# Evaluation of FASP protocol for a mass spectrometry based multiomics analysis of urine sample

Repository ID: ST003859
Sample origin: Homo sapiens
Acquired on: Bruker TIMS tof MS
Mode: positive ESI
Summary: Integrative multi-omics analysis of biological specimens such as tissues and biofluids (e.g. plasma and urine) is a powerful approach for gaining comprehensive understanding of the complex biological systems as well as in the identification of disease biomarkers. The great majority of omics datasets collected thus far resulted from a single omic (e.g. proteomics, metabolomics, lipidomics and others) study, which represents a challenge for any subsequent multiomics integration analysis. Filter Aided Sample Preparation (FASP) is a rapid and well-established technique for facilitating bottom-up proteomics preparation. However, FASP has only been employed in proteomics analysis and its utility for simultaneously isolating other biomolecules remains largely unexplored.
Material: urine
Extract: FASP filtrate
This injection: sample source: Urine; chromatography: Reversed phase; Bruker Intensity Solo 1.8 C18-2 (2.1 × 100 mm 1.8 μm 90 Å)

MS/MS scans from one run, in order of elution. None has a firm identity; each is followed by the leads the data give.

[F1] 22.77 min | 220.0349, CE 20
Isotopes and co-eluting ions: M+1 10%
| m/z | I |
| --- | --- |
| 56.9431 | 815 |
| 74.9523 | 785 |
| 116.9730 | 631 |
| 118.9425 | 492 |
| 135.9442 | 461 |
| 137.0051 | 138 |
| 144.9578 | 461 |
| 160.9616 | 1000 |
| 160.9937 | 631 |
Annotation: Likely inorganic or metal-containing ion.

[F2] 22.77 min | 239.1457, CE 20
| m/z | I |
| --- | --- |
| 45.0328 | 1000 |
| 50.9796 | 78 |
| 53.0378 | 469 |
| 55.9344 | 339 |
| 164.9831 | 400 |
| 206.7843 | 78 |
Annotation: [M+H]+ of C10H22O6, probably pentaethylene glycol, OCCOCCOCCOCCOCCO. Class: Organooxygen compounds. A better scan would help confirm this. The spectrum may be mixed.
Candidates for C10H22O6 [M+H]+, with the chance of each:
- 0.76 pentaethylene glycol, OCCOCCOCCOCCOCCO
- 0.24 not listed
Annotated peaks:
- 45.0328 C2H5O+
- 53.0378 C4H5+

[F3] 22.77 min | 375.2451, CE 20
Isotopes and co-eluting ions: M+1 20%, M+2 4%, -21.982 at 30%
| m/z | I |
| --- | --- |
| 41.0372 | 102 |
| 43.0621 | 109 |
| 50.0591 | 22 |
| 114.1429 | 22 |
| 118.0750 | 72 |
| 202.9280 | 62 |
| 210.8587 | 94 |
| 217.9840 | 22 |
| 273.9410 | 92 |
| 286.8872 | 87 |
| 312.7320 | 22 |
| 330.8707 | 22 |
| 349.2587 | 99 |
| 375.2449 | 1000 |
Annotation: Best ion formula, uncertain: C21H36NaO4+. This ion alone may not settle the call.

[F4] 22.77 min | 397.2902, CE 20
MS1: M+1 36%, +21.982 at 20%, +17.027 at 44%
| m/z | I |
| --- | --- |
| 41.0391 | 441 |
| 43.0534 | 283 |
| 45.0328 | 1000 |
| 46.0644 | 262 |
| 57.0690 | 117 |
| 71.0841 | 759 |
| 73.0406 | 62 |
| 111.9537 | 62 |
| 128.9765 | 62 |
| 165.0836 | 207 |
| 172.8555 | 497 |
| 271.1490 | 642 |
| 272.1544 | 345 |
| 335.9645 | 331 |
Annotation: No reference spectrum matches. Candidate ion formulas, none certain: C19H37N6O3+, score 0.08. Small ions: 73.0406 C2H5N2O+, 71.0841 C5H11+, 57.0690 C4H9+, 46.0644 C2H8N+, 45.0328 C2H5O+, 43.0534 C3H7+, 41.0391 C3H5+.

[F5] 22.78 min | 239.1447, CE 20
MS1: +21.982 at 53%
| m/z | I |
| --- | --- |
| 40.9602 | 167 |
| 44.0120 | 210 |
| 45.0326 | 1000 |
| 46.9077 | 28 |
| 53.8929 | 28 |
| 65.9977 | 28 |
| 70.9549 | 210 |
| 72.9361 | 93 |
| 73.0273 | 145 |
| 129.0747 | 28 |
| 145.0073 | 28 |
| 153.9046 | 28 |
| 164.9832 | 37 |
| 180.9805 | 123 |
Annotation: [M+H]+ of C10H22O6, probably pentaethylene glycol, OCCOCCOCCOCCOCCO. Class: Organooxygen compounds. A better scan would help confirm this.
Candidates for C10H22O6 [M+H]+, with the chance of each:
- 0.76 pentaethylene glycol, OCCOCCOCCOCCOCCO
- 0.24 not listed
Annotated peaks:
- 45.0326 C2H5O+
- 73.0273 C3H5O2+

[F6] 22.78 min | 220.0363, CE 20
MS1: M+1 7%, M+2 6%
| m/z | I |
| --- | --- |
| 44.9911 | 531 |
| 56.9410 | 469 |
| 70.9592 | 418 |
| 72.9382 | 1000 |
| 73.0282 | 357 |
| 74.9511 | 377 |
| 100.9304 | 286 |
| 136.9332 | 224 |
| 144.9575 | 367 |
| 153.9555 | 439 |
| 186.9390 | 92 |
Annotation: Likely inorganic or metal-containing ion.

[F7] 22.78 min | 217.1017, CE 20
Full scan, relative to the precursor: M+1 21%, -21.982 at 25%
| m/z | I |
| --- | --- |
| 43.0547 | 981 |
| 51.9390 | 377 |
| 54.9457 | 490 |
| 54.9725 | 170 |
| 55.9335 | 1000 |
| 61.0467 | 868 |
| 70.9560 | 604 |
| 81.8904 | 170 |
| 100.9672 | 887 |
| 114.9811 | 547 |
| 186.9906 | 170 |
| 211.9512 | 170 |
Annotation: Likely inorganic or metal-containing ion. A better scan would help confirm this.

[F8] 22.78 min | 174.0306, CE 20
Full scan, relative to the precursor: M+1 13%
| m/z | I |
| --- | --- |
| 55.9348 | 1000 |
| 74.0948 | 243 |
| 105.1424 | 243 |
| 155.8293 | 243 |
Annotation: Likely inorganic or metal-containing ion.

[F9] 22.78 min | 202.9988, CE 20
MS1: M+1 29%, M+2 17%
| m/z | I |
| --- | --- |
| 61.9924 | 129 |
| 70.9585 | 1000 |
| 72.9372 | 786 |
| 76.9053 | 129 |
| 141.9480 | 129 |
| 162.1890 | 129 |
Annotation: Likely inorganic or metal-containing ion.

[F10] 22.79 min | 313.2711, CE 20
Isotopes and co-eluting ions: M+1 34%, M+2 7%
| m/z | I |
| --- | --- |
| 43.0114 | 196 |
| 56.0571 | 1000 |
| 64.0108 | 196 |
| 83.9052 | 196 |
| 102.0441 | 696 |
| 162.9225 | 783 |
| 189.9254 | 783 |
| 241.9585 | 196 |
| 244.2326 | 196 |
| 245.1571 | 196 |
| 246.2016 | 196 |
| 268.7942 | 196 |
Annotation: Best ion formula, uncertain: C19H37O3+. A better scan would help confirm this. Much of the strong signal is not assigned to this ion.

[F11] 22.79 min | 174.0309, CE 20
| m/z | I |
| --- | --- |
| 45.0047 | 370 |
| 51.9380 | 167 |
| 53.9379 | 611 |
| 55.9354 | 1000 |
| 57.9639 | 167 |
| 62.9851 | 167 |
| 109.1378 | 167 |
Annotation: Likely inorganic or metal-containing ion.

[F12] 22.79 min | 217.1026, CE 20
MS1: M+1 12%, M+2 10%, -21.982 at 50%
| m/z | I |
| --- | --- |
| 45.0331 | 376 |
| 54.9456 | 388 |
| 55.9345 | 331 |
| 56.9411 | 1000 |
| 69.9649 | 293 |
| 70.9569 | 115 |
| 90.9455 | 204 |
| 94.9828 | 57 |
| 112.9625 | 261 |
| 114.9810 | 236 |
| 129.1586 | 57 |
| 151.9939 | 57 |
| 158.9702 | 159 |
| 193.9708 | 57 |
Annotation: Likely inorganic or metal-containing ion.

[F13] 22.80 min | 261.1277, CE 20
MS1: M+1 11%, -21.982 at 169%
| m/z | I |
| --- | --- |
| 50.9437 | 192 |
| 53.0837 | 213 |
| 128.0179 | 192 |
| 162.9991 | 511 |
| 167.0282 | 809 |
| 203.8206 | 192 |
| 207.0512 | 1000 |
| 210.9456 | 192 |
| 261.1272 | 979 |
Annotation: Best ion formula, uncertain: C10H22NaO6+. This ion alone may not settle the call. Much of the strong signal is not assigned to this ion.

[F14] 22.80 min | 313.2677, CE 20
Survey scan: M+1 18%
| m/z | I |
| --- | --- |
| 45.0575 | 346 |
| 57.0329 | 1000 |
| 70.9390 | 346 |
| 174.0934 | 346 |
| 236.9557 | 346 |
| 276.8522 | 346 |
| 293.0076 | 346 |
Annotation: Best ion formula, uncertain: C19H37O3+. A better scan would help confirm this. Much of the strong signal is not assigned to this ion.

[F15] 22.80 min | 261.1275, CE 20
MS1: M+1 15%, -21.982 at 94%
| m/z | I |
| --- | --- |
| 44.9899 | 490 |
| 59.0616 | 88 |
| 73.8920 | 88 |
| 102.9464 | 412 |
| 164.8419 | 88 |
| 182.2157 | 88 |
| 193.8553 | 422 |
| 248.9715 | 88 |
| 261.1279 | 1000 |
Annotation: The ion is C10H22NaO6+. This ion alone may not settle the call. Much of the strong signal is not assigned to this ion.

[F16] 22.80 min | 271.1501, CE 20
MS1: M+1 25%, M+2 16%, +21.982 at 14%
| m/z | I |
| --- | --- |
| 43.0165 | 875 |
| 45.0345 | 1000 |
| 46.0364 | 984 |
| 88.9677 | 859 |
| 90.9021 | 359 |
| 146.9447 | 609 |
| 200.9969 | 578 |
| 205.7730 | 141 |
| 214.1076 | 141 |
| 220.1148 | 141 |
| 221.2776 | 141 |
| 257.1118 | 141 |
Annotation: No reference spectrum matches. No formula scored well. Small ions: 45.0345 C2H5O+, 43.0165 C2H3O+.

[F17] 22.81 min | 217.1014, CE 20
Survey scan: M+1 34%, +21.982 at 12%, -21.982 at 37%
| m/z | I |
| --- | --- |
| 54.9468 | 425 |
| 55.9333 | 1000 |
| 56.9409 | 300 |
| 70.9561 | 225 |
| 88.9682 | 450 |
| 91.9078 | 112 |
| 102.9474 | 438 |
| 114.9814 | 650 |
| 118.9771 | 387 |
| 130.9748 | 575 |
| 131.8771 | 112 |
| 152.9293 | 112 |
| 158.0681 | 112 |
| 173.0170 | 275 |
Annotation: Likely inorganic or metal-containing ion. A better scan would help confirm this.

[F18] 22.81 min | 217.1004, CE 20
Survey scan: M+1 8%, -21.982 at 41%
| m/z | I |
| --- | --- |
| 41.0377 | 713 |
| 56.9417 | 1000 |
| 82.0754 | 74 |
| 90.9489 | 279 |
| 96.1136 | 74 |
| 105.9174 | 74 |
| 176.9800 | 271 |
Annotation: Likely inorganic or metal-containing ion. A better scan would help confirm this.

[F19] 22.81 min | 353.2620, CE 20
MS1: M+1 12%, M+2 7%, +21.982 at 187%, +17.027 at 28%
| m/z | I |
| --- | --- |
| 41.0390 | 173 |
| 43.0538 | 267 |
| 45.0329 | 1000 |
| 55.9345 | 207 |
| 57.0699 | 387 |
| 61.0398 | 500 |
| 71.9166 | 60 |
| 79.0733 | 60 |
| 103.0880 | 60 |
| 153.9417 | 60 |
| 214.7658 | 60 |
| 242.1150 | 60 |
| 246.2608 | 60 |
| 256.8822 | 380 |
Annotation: Best ion formula, uncertain: C21H37O4+. This ion alone may not settle the call.
Annotated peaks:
- 41.0390 C3H5+
- 43.0538 C3H7+
- 45.0329 C2H5O+
- 57.0699 C4H9+

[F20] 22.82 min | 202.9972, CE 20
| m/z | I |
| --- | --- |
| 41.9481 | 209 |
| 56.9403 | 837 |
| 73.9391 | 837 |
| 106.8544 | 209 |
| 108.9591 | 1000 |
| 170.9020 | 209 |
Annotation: Likely inorganic or metal-containing ion.

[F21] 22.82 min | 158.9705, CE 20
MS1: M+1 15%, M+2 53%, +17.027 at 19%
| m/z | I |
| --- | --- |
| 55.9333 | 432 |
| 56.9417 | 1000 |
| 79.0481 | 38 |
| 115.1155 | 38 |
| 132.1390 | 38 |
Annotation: Likely inorganic or metal-containing ion.

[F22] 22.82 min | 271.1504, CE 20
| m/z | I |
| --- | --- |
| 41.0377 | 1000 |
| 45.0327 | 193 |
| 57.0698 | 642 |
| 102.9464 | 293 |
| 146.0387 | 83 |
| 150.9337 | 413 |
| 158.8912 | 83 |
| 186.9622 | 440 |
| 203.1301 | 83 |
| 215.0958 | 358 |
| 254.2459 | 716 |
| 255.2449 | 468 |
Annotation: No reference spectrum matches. No formula scored well. Small ions: 57.0698 C4H9+, 45.0327 C2H5O+, 41.0377 C3H5+.

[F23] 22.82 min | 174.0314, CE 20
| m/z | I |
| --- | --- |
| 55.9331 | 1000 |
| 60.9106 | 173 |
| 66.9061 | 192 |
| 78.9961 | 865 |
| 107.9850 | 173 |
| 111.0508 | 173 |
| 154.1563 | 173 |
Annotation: Best ion formula, uncertain: C5H8N3O2S+. A better scan would help confirm this. Much of the strong signal is not assigned to this ion.

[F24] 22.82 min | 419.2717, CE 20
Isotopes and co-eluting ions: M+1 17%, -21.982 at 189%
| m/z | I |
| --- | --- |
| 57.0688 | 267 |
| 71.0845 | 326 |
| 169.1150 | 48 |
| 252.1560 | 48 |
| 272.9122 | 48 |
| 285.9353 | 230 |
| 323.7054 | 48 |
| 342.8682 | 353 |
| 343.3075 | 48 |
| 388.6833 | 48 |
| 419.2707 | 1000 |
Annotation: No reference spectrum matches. No formula scored well. Small ions: 71.0845 C5H11+, 57.0688 C4H9+.

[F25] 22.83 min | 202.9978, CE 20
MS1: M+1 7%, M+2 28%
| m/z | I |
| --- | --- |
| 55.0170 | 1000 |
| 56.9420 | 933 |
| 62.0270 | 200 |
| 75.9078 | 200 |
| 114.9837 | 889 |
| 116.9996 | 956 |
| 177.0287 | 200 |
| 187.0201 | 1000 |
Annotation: Likely inorganic or metal-containing ion. A better scan would help confirm this.

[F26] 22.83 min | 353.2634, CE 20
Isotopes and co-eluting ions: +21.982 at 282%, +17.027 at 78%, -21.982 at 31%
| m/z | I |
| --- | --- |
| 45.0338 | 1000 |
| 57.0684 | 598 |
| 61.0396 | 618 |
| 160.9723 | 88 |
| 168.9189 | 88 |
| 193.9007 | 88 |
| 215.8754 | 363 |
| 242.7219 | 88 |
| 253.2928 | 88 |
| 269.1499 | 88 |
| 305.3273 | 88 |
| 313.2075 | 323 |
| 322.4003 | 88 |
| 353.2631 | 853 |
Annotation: Best ion formula, uncertain: C21H37O4+. This ion alone may not settle the call.
Annotated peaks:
- 45.0338 C2H5O+
- 57.0684 C4H9+
- 353.2631 C21H37O4+ precursor

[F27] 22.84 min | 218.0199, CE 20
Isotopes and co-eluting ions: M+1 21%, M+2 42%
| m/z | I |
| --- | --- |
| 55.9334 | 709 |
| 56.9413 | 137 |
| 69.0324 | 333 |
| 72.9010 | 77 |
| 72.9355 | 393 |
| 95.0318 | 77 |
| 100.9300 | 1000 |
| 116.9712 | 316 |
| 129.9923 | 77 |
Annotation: Likely inorganic or metal-containing ion.

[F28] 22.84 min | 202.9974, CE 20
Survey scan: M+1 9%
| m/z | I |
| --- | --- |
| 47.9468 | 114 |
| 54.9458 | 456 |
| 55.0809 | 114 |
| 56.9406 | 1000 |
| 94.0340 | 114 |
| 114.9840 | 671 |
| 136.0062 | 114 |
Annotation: Likely inorganic or metal-containing ion.

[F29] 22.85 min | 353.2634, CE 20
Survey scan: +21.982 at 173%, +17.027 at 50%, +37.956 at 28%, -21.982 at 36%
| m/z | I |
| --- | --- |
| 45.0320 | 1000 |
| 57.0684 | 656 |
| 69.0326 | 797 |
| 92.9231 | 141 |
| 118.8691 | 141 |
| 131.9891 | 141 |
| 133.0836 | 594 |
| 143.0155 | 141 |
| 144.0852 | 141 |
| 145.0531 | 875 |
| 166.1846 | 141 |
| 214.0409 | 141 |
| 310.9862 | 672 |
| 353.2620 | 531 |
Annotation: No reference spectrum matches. No formula scored well. Small ions: 57.0684 C4H9+, 45.0320 C2H5O+.
